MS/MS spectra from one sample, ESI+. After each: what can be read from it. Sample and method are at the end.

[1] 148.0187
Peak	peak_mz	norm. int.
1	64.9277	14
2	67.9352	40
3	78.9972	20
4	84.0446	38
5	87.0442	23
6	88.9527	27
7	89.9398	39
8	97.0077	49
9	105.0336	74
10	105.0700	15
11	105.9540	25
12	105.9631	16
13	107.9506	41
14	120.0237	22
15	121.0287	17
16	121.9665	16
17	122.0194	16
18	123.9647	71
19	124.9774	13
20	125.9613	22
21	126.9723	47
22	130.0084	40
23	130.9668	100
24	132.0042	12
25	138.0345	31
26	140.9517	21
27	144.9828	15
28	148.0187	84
Likely inorganic or metal-containing ion. Confidence 0.80. Eluted at 520 s.

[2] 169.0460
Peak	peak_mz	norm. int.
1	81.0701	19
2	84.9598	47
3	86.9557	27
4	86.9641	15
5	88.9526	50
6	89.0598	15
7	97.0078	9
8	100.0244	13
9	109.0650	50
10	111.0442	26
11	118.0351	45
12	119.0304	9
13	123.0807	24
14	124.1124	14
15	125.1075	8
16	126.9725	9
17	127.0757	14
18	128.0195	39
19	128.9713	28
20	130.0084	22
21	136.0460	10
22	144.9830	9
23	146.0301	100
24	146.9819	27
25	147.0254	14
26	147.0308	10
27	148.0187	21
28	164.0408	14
Small ions: 89.0598 C4H9O2+. Eluted at 518 s.

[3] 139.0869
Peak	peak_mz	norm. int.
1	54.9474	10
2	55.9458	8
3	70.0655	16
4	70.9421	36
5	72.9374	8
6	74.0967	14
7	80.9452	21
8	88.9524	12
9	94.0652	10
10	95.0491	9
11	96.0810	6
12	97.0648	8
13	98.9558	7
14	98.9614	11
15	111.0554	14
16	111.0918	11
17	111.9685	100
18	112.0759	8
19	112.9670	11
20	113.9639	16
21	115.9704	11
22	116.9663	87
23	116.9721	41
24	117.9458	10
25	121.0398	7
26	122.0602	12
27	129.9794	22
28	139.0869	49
Ion formula probably C7H11N2O+. The call may need more than this one scan. Much of the strong signal is not assigned to this ion. Eluted at 539 s.

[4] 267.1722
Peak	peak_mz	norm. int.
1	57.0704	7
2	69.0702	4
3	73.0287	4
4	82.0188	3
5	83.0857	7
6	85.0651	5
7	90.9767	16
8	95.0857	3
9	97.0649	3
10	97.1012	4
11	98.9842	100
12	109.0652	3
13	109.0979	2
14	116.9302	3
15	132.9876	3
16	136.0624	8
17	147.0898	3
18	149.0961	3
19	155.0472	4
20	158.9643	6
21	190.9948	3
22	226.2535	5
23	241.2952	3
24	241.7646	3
[M+H]+ of C12H27O4P; best candidate, uncertain: Tributyl phosphate, CCCCOP(=O)(OCCCC)OCCCC. Class: Organic phosphoric acids and derivatives. Confidence 0.59. Eluted at 328 s.
Ranked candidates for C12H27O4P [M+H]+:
- Tributyl phosphate, CCCCOP(=O)(OCCCC)OCCCC, p=0.59
- Triisobutyl phosphate, CC(C)COP(=O)(OCC(C)C)OCC(C)C, p=0.06
- none of these, p=0.35

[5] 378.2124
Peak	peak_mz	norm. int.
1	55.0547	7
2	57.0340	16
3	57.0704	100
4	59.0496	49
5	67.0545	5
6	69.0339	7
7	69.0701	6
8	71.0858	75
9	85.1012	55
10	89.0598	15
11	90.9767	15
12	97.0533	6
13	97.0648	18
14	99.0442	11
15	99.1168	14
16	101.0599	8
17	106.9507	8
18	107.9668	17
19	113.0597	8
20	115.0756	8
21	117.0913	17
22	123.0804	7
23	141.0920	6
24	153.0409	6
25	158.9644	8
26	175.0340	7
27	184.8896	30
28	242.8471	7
Ion formula probably C17H32NO8+. This scan alone may not settle the call. Confidence 0.70. Eluted at 422 s.
